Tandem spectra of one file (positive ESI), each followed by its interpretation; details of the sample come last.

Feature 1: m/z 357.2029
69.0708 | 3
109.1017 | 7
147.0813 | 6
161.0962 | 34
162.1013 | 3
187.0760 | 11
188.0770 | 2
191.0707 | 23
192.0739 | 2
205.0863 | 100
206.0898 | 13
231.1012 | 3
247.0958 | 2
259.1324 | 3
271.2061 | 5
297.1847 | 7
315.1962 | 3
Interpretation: Best ion formula, uncertain: C22H29O4+. Retention time: 996 s.
Annotated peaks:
  109.1017: C8H13+
  147.0813: C10H11O+
  161.0962: C11H13O+
  187.0760: C12H11O2+
  191.0707: C11H11O3+
  205.0863: C12H13O3+
  271.2061: C19H27O+
  297.1847: C20H25O2+

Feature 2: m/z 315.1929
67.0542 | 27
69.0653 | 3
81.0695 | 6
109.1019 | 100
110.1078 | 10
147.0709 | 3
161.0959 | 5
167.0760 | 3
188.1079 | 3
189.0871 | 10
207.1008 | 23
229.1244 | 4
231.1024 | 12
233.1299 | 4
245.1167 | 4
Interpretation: Best ion formula, uncertain: C20H27O3+. Retention time: 1064 s.
Annotated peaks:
  67.0542: C5H7+
  81.0695: C6H9+
  109.1019: C8H13+
  161.0959: C11H13O+
  207.1008: C12H15O3+
  229.1244: C15H17O2+
  231.1024: C14H15O3+
  245.1167: C15H17O3+

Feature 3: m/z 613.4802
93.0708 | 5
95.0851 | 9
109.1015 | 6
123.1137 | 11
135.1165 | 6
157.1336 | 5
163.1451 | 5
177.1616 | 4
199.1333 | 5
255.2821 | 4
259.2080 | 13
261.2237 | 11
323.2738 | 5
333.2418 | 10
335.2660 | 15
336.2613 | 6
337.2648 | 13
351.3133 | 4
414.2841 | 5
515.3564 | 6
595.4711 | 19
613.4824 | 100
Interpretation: Ion C39H65O5+, likely [M+H]+ of C39H64O5; structure open. This scan alone may not settle the call. Retention time: 1409 s.
Annotated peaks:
  93.0708: C7H9+
  95.0851: C7H11+
  109.1015: C8H13+
  135.1165: C10H15+
  177.1616: C13H21+
  199.1333: C11H19O3+
  259.2080: C18H27O+
  261.2237: C18H29O+
  323.2738: C24H35+
  333.2418: C21H33O3+
  595.4711: C39H63O4+
  613.4824: precursor

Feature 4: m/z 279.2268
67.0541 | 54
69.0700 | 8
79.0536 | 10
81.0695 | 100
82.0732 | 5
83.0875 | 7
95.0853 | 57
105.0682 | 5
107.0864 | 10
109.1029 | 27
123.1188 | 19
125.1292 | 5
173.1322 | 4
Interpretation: Tentatively the lipid FA 18:3 (C18H30O2, [M+H]+). Retention time: 1146 s.
Annotated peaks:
  67.0541: C5H7+
  69.0700: C5H9+
  79.0536: C6H7+
  81.0695: C6H9+
  95.0853: C7H11+
  105.0682: C8H9+
  107.0864: C8H11+
  109.1029: C8H13+

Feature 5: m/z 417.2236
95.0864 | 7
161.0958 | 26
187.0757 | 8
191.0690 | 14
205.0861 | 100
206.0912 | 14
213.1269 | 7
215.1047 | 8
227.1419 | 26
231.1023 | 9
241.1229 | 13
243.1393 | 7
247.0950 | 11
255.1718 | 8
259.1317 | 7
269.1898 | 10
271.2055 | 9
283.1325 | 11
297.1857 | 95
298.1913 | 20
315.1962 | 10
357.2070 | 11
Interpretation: Ion C24H33O6+, likely [M+H]+ of C24H32O6; structure open. Likely class: Prenol lipids. Retention time: 998 s.
Annotated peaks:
  95.0864: C7H11+
  161.0958: C11H13O+
  187.0757: C12H11O2+
  191.0690: C11H11O3+
  205.0861: C12H13O3+
  213.1269: C15H17O+
  215.1047: C14H15O2+
  227.1419: C16H19O+
  231.1023: C14H15O3+
  241.1229: C16H17O2+
  243.1393: C16H19O2+
  247.0950: C14H15O4+
  255.1718: C18H23O+
  259.1317: C16H19O3+
  269.1898: C19H25O+
  271.2055: C19H27O+
  283.1325: C18H19O3+
  297.1857: C20H25O2+
  315.1962: C20H27O3+
  357.2070: C22H29O4+

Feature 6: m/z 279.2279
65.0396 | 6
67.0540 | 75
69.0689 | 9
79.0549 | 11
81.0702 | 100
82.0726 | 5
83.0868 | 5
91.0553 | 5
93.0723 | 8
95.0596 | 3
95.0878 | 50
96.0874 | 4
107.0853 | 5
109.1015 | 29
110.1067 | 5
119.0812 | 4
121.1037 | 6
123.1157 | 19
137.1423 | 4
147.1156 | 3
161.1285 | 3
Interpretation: Best ion formula, uncertain: C18H31O2+. This scan alone may not settle the call. Retention time: 1149 s.
Annotated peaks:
  65.0396: C5H5+
  67.0540: C5H7+
  69.0689: C5H9+
  79.0549: C6H7+
  81.0702: C6H9+
  83.0868: C6H11+
  91.0553: C7H7+
  107.0853: C8H11+
  109.1015: C8H13+
  123.1157: C9H15+

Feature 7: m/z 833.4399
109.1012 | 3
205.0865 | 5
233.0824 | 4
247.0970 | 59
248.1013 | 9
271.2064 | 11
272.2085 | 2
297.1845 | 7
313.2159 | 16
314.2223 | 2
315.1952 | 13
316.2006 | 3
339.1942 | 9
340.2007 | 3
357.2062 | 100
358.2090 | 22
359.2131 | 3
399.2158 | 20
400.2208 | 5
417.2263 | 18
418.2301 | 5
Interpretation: Best ion formula, uncertain: C48H65O12+. Another ion of the same compound would help confirm this. Retention time: 997 s.
Annotated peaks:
  205.0865: C12H13O3+
  233.0824: C13H13O4+
  247.0970: C14H15O4+
  271.2064: C19H27O+
  297.1845: C20H25O2+
  313.2159: C21H29O2+
  315.1952: C20H27O3+
  339.1942: C22H27O3+
  357.2062: C22H29O4+
  399.2158: C24H31O5+
  417.2263: C24H33O6+

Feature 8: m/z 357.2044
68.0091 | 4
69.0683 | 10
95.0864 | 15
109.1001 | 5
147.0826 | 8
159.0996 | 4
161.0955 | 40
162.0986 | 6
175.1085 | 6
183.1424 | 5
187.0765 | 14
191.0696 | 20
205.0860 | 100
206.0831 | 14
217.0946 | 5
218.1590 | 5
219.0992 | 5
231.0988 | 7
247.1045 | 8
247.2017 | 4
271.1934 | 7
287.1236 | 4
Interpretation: Best ion formula, uncertain: C22H29O4+. Retention time: 1109 s.
Annotated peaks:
  69.0683: C5H9+
  95.0864: C7H11+
  109.1001: C8H13+
  159.0996: C8H15O3+
  161.0955: C11H13O+
  187.0765: C12H11O2+
  191.0696: C11H11O3+
  205.0860: C12H13O3+
  219.0992: C13H15O3+
  231.0988: C14H15O3+

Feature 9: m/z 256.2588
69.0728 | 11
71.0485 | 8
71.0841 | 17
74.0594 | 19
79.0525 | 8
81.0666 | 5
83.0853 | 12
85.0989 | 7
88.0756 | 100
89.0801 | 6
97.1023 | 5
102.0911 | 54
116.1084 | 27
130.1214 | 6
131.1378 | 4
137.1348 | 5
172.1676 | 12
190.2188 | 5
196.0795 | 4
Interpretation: Tentatively Palmitamide, CCCCCCCCCCCCCCCC(N)=O or a related isomer (C16H33NO, [M+H]+). Retention time: 1169 s.
Structure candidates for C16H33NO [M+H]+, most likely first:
  Palmitamide, CCCCCCCCCCCCCCCC(N)=O (0.23)
  none of these (0.77)
Annotated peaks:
  71.0485: C4H7O+
  71.0841: C5H11+
  74.0594: C3H8NO+
  79.0525: C6H7+
  83.0853: C6H11+
  88.0756: C4H10NO+
  97.1023: C7H13+
  102.0911: C5H12NO+
  116.1084: C6H14NO+
  130.1214: C7H16NO+
  172.1676: C10H22NO+

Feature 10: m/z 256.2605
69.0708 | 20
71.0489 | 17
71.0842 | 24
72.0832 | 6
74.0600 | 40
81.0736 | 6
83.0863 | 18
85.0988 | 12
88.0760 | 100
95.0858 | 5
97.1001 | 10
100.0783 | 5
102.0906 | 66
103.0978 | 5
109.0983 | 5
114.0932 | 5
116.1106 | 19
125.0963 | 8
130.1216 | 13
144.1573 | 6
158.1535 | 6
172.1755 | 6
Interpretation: Tentatively Palmitamide, CCCCCCCCCCCCCCCC(N)=O or a related isomer (C16H33NO, [M+H]+). Retention time: 1171 s.
Structure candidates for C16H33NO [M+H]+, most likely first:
  Palmitamide, CCCCCCCCCCCCCCCC(N)=O (0.23)
  none of these (0.77)
Annotated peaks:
  69.0708: C5H9+
  71.0489: C4H7O+
  71.0842: C5H11+
  74.0600: C3H8NO+
  83.0863: C6H11+
  88.0760: C4H10NO+
  95.0858: C7H11+
  97.1001: C7H13+
  102.0906: C5H12NO+
  125.0963: C8H13O+
  130.1216: C7H16NO+
  158.1535: C9H20NO+

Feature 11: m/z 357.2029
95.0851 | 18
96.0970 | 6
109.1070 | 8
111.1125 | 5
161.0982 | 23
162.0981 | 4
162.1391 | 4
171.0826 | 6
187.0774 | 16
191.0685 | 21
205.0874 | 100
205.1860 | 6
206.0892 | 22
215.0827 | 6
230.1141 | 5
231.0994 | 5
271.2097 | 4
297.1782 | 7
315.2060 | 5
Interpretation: Best ion formula, uncertain: C22H29O4+. Retention time: 1106 s.
Annotated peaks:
  95.0851: C7H11+
  187.0774: C12H11O2+
  191.0685: C11H11O3+
  205.0874: C12H13O3+
  231.0994: C14H15O3+

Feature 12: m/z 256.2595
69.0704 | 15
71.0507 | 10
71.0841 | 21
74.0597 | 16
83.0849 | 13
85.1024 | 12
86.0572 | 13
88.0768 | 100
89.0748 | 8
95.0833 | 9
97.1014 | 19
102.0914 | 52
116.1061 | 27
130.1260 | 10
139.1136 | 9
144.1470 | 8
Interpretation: [M+H]+ of C16H33NO; probably Palmitamide, CCCCCCCCCCCCCCCC(N)=O or a near isomer. Likely class: Fatty Acyls. Retention time: 1168 s.
Structure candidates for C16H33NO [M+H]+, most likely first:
  Palmitamide, CCCCCCCCCCCCCCCC(N)=O (0.85)
  none of these (0.15)
Annotated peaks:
  69.0704: C5H9+
  71.0507: C4H7O+
  71.0841: C5H11+
  74.0597: C3H8NO+
  83.0849: C6H11+
  85.1024: C6H13+
  88.0768: C4H10NO+
  97.1014: C7H13+
  102.0914: C5H12NO+
  116.1061: C6H14NO+

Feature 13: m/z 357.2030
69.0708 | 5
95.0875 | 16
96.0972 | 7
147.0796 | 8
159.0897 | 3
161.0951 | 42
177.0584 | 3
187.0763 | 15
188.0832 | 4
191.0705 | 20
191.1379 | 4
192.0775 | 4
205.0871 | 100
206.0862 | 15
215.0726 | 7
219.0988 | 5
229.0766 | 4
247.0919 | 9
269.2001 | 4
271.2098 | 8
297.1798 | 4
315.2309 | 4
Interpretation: Best ion formula, uncertain: C22H29O4+. Retention time: 1107 s.
Annotated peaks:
  69.0708: C5H9+
  147.0796: C10H11O+
  161.0951: C11H13O+
  187.0763: C12H11O2+
  191.0705: C11H11O3+
  205.0871: C12H13O3+
  215.0726: C13H11O3+
  219.0988: C13H15O3+

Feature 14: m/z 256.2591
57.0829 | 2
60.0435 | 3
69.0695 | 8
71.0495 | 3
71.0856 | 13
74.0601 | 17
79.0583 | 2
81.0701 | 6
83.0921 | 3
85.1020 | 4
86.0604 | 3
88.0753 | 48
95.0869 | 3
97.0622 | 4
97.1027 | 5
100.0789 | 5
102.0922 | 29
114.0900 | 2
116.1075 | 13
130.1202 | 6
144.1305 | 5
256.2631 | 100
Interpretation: Tentatively Palmitamide, CCCCCCCCCCCCCCCC(N)=O or a related isomer (C16H33NO, [M+H]+). Retention time: 1170 s.
Structure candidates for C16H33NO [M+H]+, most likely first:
  Palmitamide, CCCCCCCCCCCCCCCC(N)=O (0.23)
  none of these (0.77)
Annotated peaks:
  60.0435: C2H6NO+
  69.0695: C5H9+
  71.0495: C4H7O+
  71.0856: C5H11+
  74.0601: C3H8NO+
  81.0701: C6H9+
  85.1020: C6H13+
  86.0604: C4H8NO+
  88.0753: C4H10NO+
  95.0869: C7H11+
  97.1027: C7H13+
  102.0922: C5H12NO+
  114.0900: C6H12NO+
  116.1075: C6H14NO+
  256.2631: precursor

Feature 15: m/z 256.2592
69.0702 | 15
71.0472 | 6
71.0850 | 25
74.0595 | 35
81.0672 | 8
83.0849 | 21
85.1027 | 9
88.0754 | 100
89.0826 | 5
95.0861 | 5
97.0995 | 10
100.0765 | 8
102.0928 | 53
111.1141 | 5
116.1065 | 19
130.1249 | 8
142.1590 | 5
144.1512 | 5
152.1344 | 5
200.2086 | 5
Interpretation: [M+H]+ of C16H33NO; probably Palmitamide, CCCCCCCCCCCCCCCC(N)=O or a near isomer. Likely class: Fatty Acyls. Retention time: 1169 s.
Structure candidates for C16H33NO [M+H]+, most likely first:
  Palmitamide, CCCCCCCCCCCCCCCC(N)=O (0.86)
  none of these (0.14)
Annotated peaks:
  69.0702: C5H9+
  71.0472: C4H7O+
  71.0850: C5H11+
  74.0595: C3H8NO+
  83.0849: C6H11+
  85.1027: C6H13+
  88.0754: C4H10NO+
  95.0861: C7H11+
  97.0995: C7H13+
  100.0765: C5H10NO+
  102.0928: C5H12NO+
  116.1065: C6H14NO+
  142.1590: C9H20N+

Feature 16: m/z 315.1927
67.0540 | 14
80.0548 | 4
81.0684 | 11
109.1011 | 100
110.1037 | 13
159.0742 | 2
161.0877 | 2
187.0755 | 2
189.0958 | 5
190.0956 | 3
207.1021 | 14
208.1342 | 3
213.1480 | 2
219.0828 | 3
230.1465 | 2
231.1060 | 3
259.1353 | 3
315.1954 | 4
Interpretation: Best ion formula, uncertain: C20H27O3+. Retention time: 1068 s.
Annotated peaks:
  67.0540: C5H7+
  81.0684: C6H9+
  109.1011: C8H13+
  207.1021: C12H15O3+
  315.1954: precursor

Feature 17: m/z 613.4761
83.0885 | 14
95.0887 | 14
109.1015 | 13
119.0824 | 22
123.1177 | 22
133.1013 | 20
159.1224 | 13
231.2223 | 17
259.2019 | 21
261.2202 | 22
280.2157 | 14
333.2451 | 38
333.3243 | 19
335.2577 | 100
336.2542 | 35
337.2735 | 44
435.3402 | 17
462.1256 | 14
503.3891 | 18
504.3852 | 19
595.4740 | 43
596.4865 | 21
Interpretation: Best ion formula, uncertain: C39H65O5+. Retention time: 1410 s.
Annotated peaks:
  109.1015: C8H13+
  123.1177: C9H15+
  133.1013: C10H13+
  261.2202: C18H29O+
  333.2451: C21H33O3+
  335.2577: C21H35O3+
  337.2735: C21H37O3+
  595.4740: C39H63O4+

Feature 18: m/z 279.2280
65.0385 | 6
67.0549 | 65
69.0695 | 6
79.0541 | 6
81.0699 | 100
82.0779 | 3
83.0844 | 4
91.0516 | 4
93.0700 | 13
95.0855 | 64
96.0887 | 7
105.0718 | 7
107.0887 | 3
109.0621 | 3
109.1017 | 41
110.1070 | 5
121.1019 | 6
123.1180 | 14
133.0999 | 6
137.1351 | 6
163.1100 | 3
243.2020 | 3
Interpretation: Best ion formula, uncertain: C18H31O2+. This scan alone may not settle the call. Retention time: 1148 s.
Annotated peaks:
  65.0385: C5H5+
  67.0549: C5H7+
  69.0695: C5H9+
  79.0541: C6H7+
  81.0699: C6H9+
  83.0844: C6H11+
  93.0700: C7H9+
  95.0855: C7H11+
  109.1017: C8H13+
  121.1019: C9H13+
  123.1180: C9H15+
  133.0999: C10H13+

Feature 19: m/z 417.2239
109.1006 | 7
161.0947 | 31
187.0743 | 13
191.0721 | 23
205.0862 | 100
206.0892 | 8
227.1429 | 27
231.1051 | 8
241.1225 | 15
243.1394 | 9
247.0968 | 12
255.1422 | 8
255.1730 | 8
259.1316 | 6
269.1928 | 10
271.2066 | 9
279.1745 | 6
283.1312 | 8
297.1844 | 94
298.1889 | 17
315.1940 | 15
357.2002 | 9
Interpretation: Ion C24H33O6+, likely [M+H]+ of C24H32O6; structure open. Likely class: Prenol lipids. Retention time: 997 s.
Annotated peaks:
  109.1006: C8H13+
  161.0947: C11H13O+
  187.0743: C12H11O2+
  191.0721: C11H11O3+
  205.0862: C12H13O3+
  227.1429: C16H19O+
  241.1225: C16H17O2+
  243.1394: C16H19O2+
  247.0968: C14H15O4+
  255.1730: C18H23O+
  259.1316: C16H19O3+
  269.1928: C19H25O+
  271.2066: C19H27O+
  279.1745: C20H23O+
  283.1312: C18H19O3+
  297.1844: C20H25O2+
  315.1940: C20H27O3+

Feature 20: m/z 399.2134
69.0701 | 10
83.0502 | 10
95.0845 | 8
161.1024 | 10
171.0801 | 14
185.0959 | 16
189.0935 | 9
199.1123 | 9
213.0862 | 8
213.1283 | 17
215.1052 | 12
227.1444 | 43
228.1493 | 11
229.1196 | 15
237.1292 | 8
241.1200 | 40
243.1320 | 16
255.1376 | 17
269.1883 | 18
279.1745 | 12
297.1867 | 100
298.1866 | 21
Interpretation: Best ion formula, uncertain: C24H31O5+. Another ion of the same compound would help confirm this. Retention time: 1000 s.
Annotated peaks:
  69.0701: C5H9+
  83.0502: C5H7O+
  95.0845: C7H11+
  171.0801: C12H11O+
  185.0959: C13H13O+
  199.1123: C14H15O+
  213.1283: C15H17O+
  215.1052: C14H15O2+
  227.1444: C16H19O+
  229.1196: C15H17O2+
  237.1292: C17H17O+
  241.1200: C16H17O2+
  255.1376: C17H19O2+
  269.1883: C19H25O+
  279.1745: C20H23O+
  297.1867: C20H25O2+

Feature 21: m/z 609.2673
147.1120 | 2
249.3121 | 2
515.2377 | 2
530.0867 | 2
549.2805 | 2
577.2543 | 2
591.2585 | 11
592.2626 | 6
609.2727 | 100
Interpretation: Best ion formula, uncertain: C32H42NaO10+. Retention time: 1238 s.
Annotated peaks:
  591.2585: C32H40NaO9+
  609.2727: precursor

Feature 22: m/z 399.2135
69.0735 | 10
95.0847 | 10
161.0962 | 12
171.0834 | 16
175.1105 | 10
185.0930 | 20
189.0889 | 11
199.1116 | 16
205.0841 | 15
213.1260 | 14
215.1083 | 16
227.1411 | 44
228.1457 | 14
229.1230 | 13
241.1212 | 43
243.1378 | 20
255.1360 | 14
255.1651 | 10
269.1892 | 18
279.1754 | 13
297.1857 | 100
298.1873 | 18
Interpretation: Best ion formula, uncertain: C24H31O5+. Another ion of the same compound would help confirm this. Retention time: 1000 s.
Annotated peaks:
  95.0847: C7H11+
  161.0962: C11H13O+
  175.1105: C12H15O+
  189.0889: C12H13O2+
  199.1116: C14H15O+
  205.0841: C12H13O3+
  213.1260: C15H17O+
  215.1083: C14H15O2+
  227.1411: C16H19O+
  229.1230: C15H17O2+
  241.1212: C16H17O2+
  243.1378: C16H19O2+
  255.1360: C17H19O2+
  269.1892: C19H25O+
  279.1754: C20H23O+
  297.1857: C20H25O2+

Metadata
Sample origin: Eremophila glabra
Acquired on: micrOTOF-Q II
Study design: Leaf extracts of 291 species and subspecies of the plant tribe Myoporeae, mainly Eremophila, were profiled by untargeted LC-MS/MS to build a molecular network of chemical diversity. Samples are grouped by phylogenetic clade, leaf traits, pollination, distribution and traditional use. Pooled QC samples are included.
Material: leaf extract
Setting: eremean
Phylogenetic clade: h14
Project: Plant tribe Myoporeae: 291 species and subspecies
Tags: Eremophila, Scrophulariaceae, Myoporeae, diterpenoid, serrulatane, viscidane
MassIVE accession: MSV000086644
